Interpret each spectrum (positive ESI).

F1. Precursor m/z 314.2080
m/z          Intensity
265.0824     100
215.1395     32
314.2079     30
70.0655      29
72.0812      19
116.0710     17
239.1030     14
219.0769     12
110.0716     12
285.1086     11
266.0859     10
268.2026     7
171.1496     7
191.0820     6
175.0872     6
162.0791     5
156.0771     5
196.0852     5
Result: Composition C15H28N3O4+; not identified further. Retention 70 s.

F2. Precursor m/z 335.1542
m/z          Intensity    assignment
192.1138     100          C10H14N3O+
122.0717     42           C6H8N3+
144.0484     14           C6H10NOS+
193.1175     12
335.1575     10           precursor
130.0869     9            C6H12NO2+
116.0710     8            C5H10NO2+
317.1497     8
70.0656      6            C4H8N+
86.0966      5            C5H12N+
136.0762     5            C8H10NO+
84.0810      5            C5H10N+
249.0853     5
127.0394     4
120.0812     4            C8H10N+
175.1082     4
203.1033     4
157.0975     3
Result: Likely formula C16H23N4O2S ([M]+, ion C16H23N4O2S+). Class: Diazines. Retention 73 s.
Candidates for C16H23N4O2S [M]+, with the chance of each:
0.08 CCCC(=O)Nc1nc(C)ncc1C[n+]1csc(CCO)c1C (in silico)
0.08 CCCC(=O)OCCc1sc[n+](Cc2cnc(C)nc2N)c1C (in silico)
0.84 none of these

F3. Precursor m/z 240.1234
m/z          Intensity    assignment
240.1234     100          precursor
140.0711     46           C7H10NO2+
101.0600     21           C5H9O2+
198.0768     13           C9H12NO4+ loss of C3H6
55.0548      12           C4H7+
193.9308     9
180.0662     8            C9H10NO3+ loss of C3H8O
70.0655      7            C4H8N+
138.0554     6            C7H8NO2+
219.0816     6
84.0810      6            C5H10N+
128.0711     5            C6H10NO2+
224.1649     5
223.1082     5
137.0240     4            C7H5O3+
127.0395     4            C6H7O3+
83.0494      4            C5H7O+
188.9254     4
Result: Likely formula C12H17NO4 ([M+H]+, ion C12H18NO4+). Retention 73 s.

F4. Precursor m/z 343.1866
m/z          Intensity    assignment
343.1870     100          precursor
136.0763     43           C8H10NO+
70.0656      36           C4H8N+
185.0927     18           C8H13N2O3+
86.0967      17           C5H12N+
229.1552     14           C11H21N2O3+
116.0711     13           C5H10NO2+
72.0812      13           C4H10N+
84.0810      9            C5H10N+
213.0878     9            C9H13N2O4+
129.1026     6            C6H13N2O+
110.0716     5
130.0869     4            C6H12NO2+
243.1344     4            C11H19N2O4+
132.1024     4            C6H14NO2+
88.0396      4            C3H6NO2+
239.1395     3            C12H19N2O3+
156.0772     3
Result: Ion formula probably C16H27N2O6+. Retention 74 s.

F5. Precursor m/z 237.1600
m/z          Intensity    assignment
237.1602     100          precursor
192.0662     22
151.1235     11           C9H15N2+ loss of C4H6O2
146.0605     11
192.1024     7            C11H14NO2+ loss of C2H7N
120.0812     6            C8H10N+
86.0966      5            C5H12N+
164.0708     4            C9H10NO2+ loss of C4H11N
72.0812      4            C4H10N+
196.1452     4
137.1080     3            C8H13N2+
179.0706     3
220.0974     3
174.0553     3
123.0443     3            C7H7O2+
221.1287     3            C12H17N2O2+ loss of CH4
193.1343     3            C11H17N2O+ loss of C2H4O
213.9416     3
Result: Ion formula probably C13H21N2O2+. This scan alone may not settle the call. Retention 75 s.

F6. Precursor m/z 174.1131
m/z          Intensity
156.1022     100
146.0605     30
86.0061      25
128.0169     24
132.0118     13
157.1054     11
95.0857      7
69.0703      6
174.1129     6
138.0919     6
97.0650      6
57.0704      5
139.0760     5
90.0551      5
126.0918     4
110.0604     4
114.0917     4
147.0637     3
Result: Likely formula C8H15NO3 ([M+H]+, ion C8H16NO3+). Retention 76 s.

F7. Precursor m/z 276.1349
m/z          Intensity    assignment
159.0920     100          C10H11N2+
259.1082     76           C14H15N2O3+ loss of NH3
144.0813     53           C10H10N+
120.0811     32           C8H10N+
218.1055     29           C12H14N2O2+•
132.0813     26           C9H10N+
130.0656     25           C9H8N+
170.0605     24           C11H8NO+
231.1132     15           C13H15N2O2+ loss of CH3NO
166.0867     14           C9H12NO2+
260.1119     13
160.0953     11
84.0446      10           C4H6NO+
211.9647     7
88.0395      7            C3H6NO2+
84.0810      6            C5H10N+
145.0846     6
72.0813      6            C4H10N+
Result: Likely tryptophylalanine, CC(NC(=O)C(N)Cc1c[nH]c2ccccc12)C(=O)O or a close isomer (C14H17N3O3, [M+H]+). Class: Carboxylic acids and derivatives. Retention 76 s.
Candidates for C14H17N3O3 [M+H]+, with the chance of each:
0.73 tryptophylalanine, CC(NC(=O)C(N)Cc1c[nH]c2ccccc12)C(=O)O
0.27 none of these

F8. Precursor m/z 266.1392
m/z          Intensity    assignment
207.0658     100          C11H11O4+ loss of C3H9N
122.0717     56
266.1387     23           precursor
123.0750     12
144.0482     12
163.0393     11           C9H7O3+
208.0692     10
113.9641     10
86.0966      9            C5H12N+
209.1288     7
70.0656      5            C4H8N+
226.1554     4
84.0811      4            C5H10N+
114.0918     4            C6H12NO+
81.0450      3
145.0516     3
72.0812      3
142.0868     3
Result: Likely formula C14H20NO4 ([M]+, ion C14H20NO4+). This scan alone may not settle the call. Retention 77 s.
Candidates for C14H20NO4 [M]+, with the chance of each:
0.26 Caffeoylcholine, C[N+](C)(C)CCOC(=O)C=Cc1ccc(O)c(O)c1
0.74 none of these

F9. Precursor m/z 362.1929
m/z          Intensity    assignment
203.1034     100          C8H15N2O4+
231.0979     57           C9H15N2O5+
140.0712     47           C7H10NO2+
74.0605      33           C3H8NO+
86.0967      28           C5H12N+
168.0659     27           C8H10NO3+
185.0928     19           C8H13N2O3+
243.1344     18           C11H19N2O4+
84.0446      18           C4H6NO+
84.0812      15           C5H10N+
132.1024     14           C6H14NO2+
70.0656      13           C4H8N+
101.0712     12           C4H9N2O+
102.0552     11           C4H8NO2+
204.1068     10
197.1292     10           C10H17N2O2+
232.1005     9
217.1371     9
Result: Tentatively Thr-Glu-Ile, CCC(C)C(NC(=O)C(CCC(=O)O)NC(=O)C(N)C(C)O)C(=O)O or a related isomer (C15H27N3O7, [M+H]+). Class: Polypeptides. Retention 77 s.
Candidates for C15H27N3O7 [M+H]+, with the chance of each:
0.25 Thr-Glu-Leu, CC(C)CC(NC(=O)C(CCC(=O)O)NC(=O)C(N)C(C)O)C(=O)O
0.09 Thr-Glu-Ile, CCC(C)C(NC(=O)C(CCC(=O)O)NC(=O)C(N)C(C)O)C(=O)O
0.66 none of these

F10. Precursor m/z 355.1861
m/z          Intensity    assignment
355.1854     100          precursor
309.1814     42           C16H25N2O4+ loss of CH2O2
310.1849     9
187.1084     8            C8H15N2O3+
70.0656      7            C4H8N+
179.1181     5            C10H15N2O+
116.0710     4            C5H10NO2+
84.0809      4            C5H10N+
263.1765     4            C15H23N2O2+ loss of C2H4O4
225.1235     3            C11H17N2O3+
86.0966      3            C5H12N+
72.0812      3            C4H10N+
240.1231     2            C12H18NO4+
85.0650      2            C5H9O+
337.1761     2            C17H25N2O5+ loss of H2O
120.0812     2            C8H10N+
98.0603      2
130.0867     1
Result: Ion formula probably C17H27N2O6+. This scan alone may not settle the call. Retention 78 s.

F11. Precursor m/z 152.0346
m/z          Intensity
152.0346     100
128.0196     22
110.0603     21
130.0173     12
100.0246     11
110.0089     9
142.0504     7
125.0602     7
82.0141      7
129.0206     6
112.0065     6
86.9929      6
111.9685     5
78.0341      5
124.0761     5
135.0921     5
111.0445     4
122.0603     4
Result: Mass differences fit C2H2O3 to 78.0341. Fragments with one fitting formula: 78.0341 C5H4N+. Retention 78 s.

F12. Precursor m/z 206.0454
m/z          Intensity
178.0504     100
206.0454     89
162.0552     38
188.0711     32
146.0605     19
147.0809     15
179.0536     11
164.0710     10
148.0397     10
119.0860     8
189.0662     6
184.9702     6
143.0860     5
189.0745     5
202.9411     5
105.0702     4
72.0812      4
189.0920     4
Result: Likely calcium adduct ion: CaC5H11N4ONa+. Retention 79 s.

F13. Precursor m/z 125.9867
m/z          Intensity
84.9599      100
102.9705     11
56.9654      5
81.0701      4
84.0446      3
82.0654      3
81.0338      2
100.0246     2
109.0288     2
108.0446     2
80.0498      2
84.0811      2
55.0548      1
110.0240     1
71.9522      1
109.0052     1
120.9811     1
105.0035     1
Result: Likely calcium adduct ion: CaC3H4NO2+. Retention 79 s.

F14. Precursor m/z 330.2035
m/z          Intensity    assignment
187.1447     100          C9H19N2O2+
116.0710     95           C5H10NO2+
86.0966      43           C5H12N+
70.0655      29           C4H8N+
72.0812      27           C4H10N+
215.1398     23           C10H19N2O3+
84.0811      19           C5H10N+
202.0868     15           C12H12NO2+
285.1811     12           C14H25N2O4+ loss of CH3NO
101.0712     11           C4H9N2O+
128.0711     10           C6H10NO2+
188.1484     10
157.1336     10           C8H17N2O+
146.0275     8
142.1232     8            C8H16NO+
74.0604      8            C3H8NO+
84.0446      7            C4H6NO+
173.0926     7            C7H13N2O3+
Result: Likely formula C15H27N3O5 ([M+H]+, ion C15H28N3O5+). Class: Carboxylic acids and derivatives. Retention 80 s.
Candidates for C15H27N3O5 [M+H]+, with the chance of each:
0.10 Thr-Ile-Pro, CCC(C)C(NC(=O)C(N)C(C)O)C(=O)N1CCCC1C(=O)O
0.07 Thr-Leu-Pro, CC(C)CC(NC(=O)C(N)C(C)O)C(=O)N1CCCC1C(=O)O
0.83 none of these

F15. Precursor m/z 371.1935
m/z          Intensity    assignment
371.1933     100          precursor
129.1027     41           C6H13N2O+
84.0810      31           C5H10N+
86.0967      19           C5H12N+
70.0656      12           C4H8N+
72.0812      7            C4H10N+
147.0770     7            C5H11N2O3+
84.0446      5            C4H6NO+
130.0505     5            C5H8NO3+
197.1656     4            C11H21N2O+
110.0714     3            C5H8N3+
242.1868     3            C12H24N3O2+
120.0815     3            C8H10N+
116.0710     3            C5H10NO2+
136.0763     3            C8H10NO+
81.0339      3            C5H5O+
195.0774     3            C9H11N2O3+
142.9486     3
Result: Ion formula probably C16H27N4O6+. The call may need more than this one scan. Retention 80 s.

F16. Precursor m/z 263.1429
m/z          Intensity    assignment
86.0966      100          C5H12N+
122.0716     31
150.0587     18           C5H12NO2S+
144.0482     8            C6H10NOS+
263.1422     6            precursor
87.1000      5
133.0322     4
169.1339     3
104.0530     3
192.0660     2
245.0925     1
217.1376     1
70.0655      1
Result: Likely Leu-met, CSCCC(NC(=O)C(N)CC(C)C)C(=O)O or a close isomer (C11H22N2O3S, [M+H]+). Retention 80 s.
Candidates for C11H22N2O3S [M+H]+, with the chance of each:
0.43 Leu-met, CSCCC(NC(=O)C(N)CC(C)C)C(=O)O
0.08 H-Ile-Met-OH, CCC(C)C(N)C(=O)NC(CCSC)C(=O)O
0.49 none of these

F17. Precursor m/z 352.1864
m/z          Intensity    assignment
143.1184     100          C7H15N2O+
72.0812      73           C4H10N+
120.0812     43           C8H10N+
171.1132     33           C8H15N2O2+
136.0763     26           C8H10NO+
182.0818     23           C9H12NO3+
116.0709     18           C5H10NO2+
143.0821     18           C6H11N2O2+
352.1871     15           precursor
166.0866     14           C9H12NO2+
84.0811      14           C5H10N+
161.0926     13           C6H13N2O3+
235.1075     13           C12H15N2O3+
191.1186     11           C11H15N2O+
165.0550     11           C9H9O3+
189.0877     11           C7H13N2O4+
144.1215     10
86.0966      9            C5H12N+
Result: Tentatively Ala-Val-Tyr, CC(N)C(=O)NC(C(=O)NC(Cc1ccc(O)cc1)C(=O)O)C(C)C or a related isomer (C17H25N3O5, [M+H]+). Class: Polypeptides. Retention 80 s.
Candidates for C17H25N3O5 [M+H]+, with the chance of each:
0.50 Ala-Val-Tyr, CC(N)C(=O)NC(C(=O)NC(Cc1ccc(O)cc1)C(=O)O)C(C)C
0.10 Val-Ala-Tyr, CC(NC(=O)C(N)C(C)C)C(=O)NC(Cc1ccc(O)cc1)C(=O)O
0.08 Gly-Leu-Tyr, CC(C)CC(NC(=O)CN)C(=O)NC(Cc1ccc(O)cc1)C(=O)O
0.32 none of these

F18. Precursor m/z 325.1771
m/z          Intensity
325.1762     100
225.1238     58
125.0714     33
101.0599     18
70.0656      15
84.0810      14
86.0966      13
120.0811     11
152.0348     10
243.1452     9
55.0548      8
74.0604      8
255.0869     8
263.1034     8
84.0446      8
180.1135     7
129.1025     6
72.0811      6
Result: Fragments with one fitting formula: 129.1025 C6H13N2O+, 125.0714 C6H9N2O+, 120.0811 C8H10N+, 101.0599 C5H9O2+, 86.0966 C5H12N+, 84.0810 C5H10N+, 84.0446 C4H6NO+, 74.0604 C3H8NO+, 72.0811 C4H10N+, 70.0656 C4H8N+, 55.0548 C4H7+. Ranked ion formulas (unconfirmed): C16H25N2O5+ (84% of fragment height). Retention 80 s.

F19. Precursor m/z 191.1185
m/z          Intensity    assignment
130.0656     100          C9H8N+ indolylmethyl (quinolinium)
174.0918     16           C11H12NO+ loss of NH3
131.0689     10
81.0702      8            C6H9+
132.0812     7            C9H10N+ (piece *Cc1c[nH]c2ccccc12)
60.0449      6            C2H6NO+
127.0759     4
105.9633     3
129.9963     2
146.0607     2
191.1184     2            precursor
168.9191     2
174.0226     2
144.0119     2
137.0605     2
149.0599     2
133.0652     2
144.0812     1
Result: [M+H]+ of C11H14N2O, probably Tryptophanol, NC(CO)Cc1c[nH]c2ccccc12. Class: Indoles and derivatives. Retention 81 s.
Candidates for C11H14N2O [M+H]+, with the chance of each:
0.72 Tryptophanol, NC(CO)Cc1c[nH]c2ccccc12
0.28 none of these

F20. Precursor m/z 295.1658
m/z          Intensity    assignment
86.0967      100          C5H12N+
182.0818     14           C9H12NO3+
295.1655     10           precursor
136.0764     7            C8H10NO+
84.0811      7            C5H10N+
87.1000      7
70.0656      7            C4H8N+
165.0550     6            C9H9O3+
120.0813     5            C8H10N+
139.0984     5
166.0867     5            C9H12NO2+
72.0812      5            C4H10N+
279.1341     4            C14H19N2O4+ loss of CH4
122.0715     4
81.0338      4
237.1600     4
84.0446      3
107.0493     3
Result: Likely H-Leu-Tyr-OH, CC(C)CC(N)C(=O)NC(Cc1ccc(O)cc1)C(=O)O or a close isomer (C15H22N2O4, [M+H]+). Class: Carboxylic acids and derivatives. Retention 81 s.
Candidates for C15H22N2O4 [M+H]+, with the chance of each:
0.31 H-Leu-Tyr-OH, CC(C)CC(N)C(=O)NC(Cc1ccc(O)cc1)C(=O)O
0.09 Ile-Tyr, CCC(C)C(N)C(=O)NC(Cc1ccc(O)cc1)C(=O)O
0.60 none of these

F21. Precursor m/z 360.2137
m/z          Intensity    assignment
86.0967      100          C5H12N+
199.1812     36           C11H23N2O+
227.1758     14           C12H23N2O2+
247.1293     7            C10H19N2O5+
87.1000      5
203.1035     5            C8H15N2O4+
200.1847     4
129.1027     3
231.0978     3
84.0810      3
228.1793     3
72.0812      3
70.0657      2
69.0704      2
159.1133     2
74.0605      1
120.0812     1
231.0614     1
Result: Likely formula C16H29N3O6 ([M+H]+, ion C16H30N3O6+). Retention 82 s.
Candidates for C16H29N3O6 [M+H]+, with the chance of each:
0.11 Ile-Ile-Asp, CCC(C)C(N)C(=O)NC(C(=O)NC(CC(=O)O)C(=O)O)C(C)CC
0.09 Ile-Leu-Asp, CCC(C)C(N)C(=O)NC(CC(C)C)C(=O)NC(CC(=O)O)C(=O)O
0.08 Leu-Ile-Asp, CCC(C)C(NC(=O)C(N)CC(C)C)C(=O)NC(CC(=O)O)C(=O)O
0.06 Leu-Leu-Asp, CC(C)CC(N)C(=O)NC(CC(C)C)C(=O)NC(CC(=O)O)C(=O)O
0.66 none of these

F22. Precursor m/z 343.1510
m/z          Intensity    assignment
266.1028     100          C13H16NO5+ loss of C2H7NO2
200.1401     96
70.0656      82           C4H8N+
86.0967      71           C5H12N+
308.1135     50           C15H18NO6+ loss of H2O + NH3
290.1024     39           C15H16NO5+ loss of 2 H2O + NH3
220.0973     36           C12H14NO3+
116.0710     32           C5H10NO2+
229.1551     28           C11H21N2O3+
262.1082     28           C14H16NO4+ loss of CH7NO3
265.1187     27           C13H17N2O4+ loss of C2H6O3
228.1350     25
283.1291     23           C13H19N2O5+ loss of C2H4O2
72.0812      22           C4H10N+
84.0810      22           C5H10N+
238.1077     22           C12H16NO4+
155.1184     21           C8H15N2O+
141.1027     18           C7H13N2O+
Result: Ion formula probably C15H23N2O7+. The call may need more than this one scan. Retention 82 s.

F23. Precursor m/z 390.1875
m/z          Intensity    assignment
149.0237     100          C8H5O3+
132.1024     41           C6H14NO2+
86.0967      38           C5H12N+
84.0446      25           C4H6NO+
71.0860      16           C5H11+
241.0819     11           C10H13N2O5+
57.0705      11           C4H9+
102.0552     10           C4H8NO2+
167.0343     9            C8H7O4+
195.0771     7            C9H11N2O3+
129.1028     7            C6H13N2O+
144.0812     6            C10H10N+
213.0875     6            C9H13N2O4+
231.0981     5            C9H15N2O5+
72.0812      5            C4H10N+
243.1340     5            C11H19N2O4+
116.0710     5            C5H10NO2+
197.1294     5            C10H17N2O2+
Result: Tentatively Glu-Glu-Ile, CCC(C)C(NC(=O)C(CCC(=O)O)NC(=O)C(N)CCC(=O)O)C(=O)O or a related isomer (C16H27N3O8, [M+H]+). Class: Polypeptides. Retention 83 s.
Candidates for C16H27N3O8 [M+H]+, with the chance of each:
0.30 Glu-Glu-Leu, CC(C)CC(NC(=O)C(CCC(=O)O)NC(=O)C(N)CCC(=O)O)C(=O)O
0.13 Glu-Glu-Ile, CCC(C)C(NC(=O)C(CCC(=O)O)NC(=O)C(N)CCC(=O)O)C(=O)O
0.57 none of these

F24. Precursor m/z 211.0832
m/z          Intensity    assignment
211.0831     100          precursor
154.0614     27           C6H8N3O2+ loss of C2H3NO
96.0446      19           C5H6NO+
126.0666     12           C5H8N3O+ loss of C3H3NO2
193.9308     9
170.9144     3
196.0601     3            C7H8N4O3+•
187.9174     3
129.1026     2
86.0967      2
69.0703      2            C5H9+
155.0646     2
188.9256     2
97.0480      2
83.0607      2            C4H7N2+
84.0810      2            C5H10N+
141.1028     2
70.0655      2            C4H8N+
Result: Tentatively 1,3,7-trimethyluric acid, Cn1c(=O)c2c(nc(O)n2C)n(C)c1=O or a related isomer (C8H10N4O3, [M+H]+). Class: Imidazopyrimidines. Retention 83 s.
Candidates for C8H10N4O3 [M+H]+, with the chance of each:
0.35 1,3,7-trimethyluric acid, Cn1c(=O)c2c(nc(O)n2C)n(C)c1=O
0.18 1,7,9-trimethyl-3H-purine-2,6,8-trione, Cn1c(=O)[nH]c2c(c1=O)n(C)c(=O)n2C
0.12 1,3,9-trimethyluric acid, Cn1c(=O)c2[nH]c(=O)n(C)c2n(C)c1=O
0.35 none of these

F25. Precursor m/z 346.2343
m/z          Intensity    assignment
86.0966      100          C5H12N+
199.1812     39           C11H23N2O+
72.0812      32           C4H10N+
201.1242     13           C9H17N2O3+
173.1290     12           C8H17N2O2+
229.1186     11           C10H17N2O4+
227.1756     9            C12H23N2O2+
70.0655      7            C4H8N+
84.0810      6            C5H10N+
87.1000      6
183.1133     5            C9H15N2O2+
102.0552     5            C4H8NO2+
116.0709     3
143.1184     3
233.1498     3
200.1846     3
129.1026     3
215.1395     2
Result: Tentatively Leu-Leu-Thr, CC(C)CC(N)C(=O)NC(CC(C)C)C(=O)NC(C(=O)O)C(C)O or a related isomer (C16H31N3O5, [M+H]+). Class: Polypeptides. Retention 84 s.

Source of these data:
Source: Homo sapiens
Instrument: Q Exactive
Sample: treatment: omnivore diet; material: feces; method: Q Exactive, C18 reverse phase, positive mode; material form: lyophilized; extract: methanol-water (1:1)
Study: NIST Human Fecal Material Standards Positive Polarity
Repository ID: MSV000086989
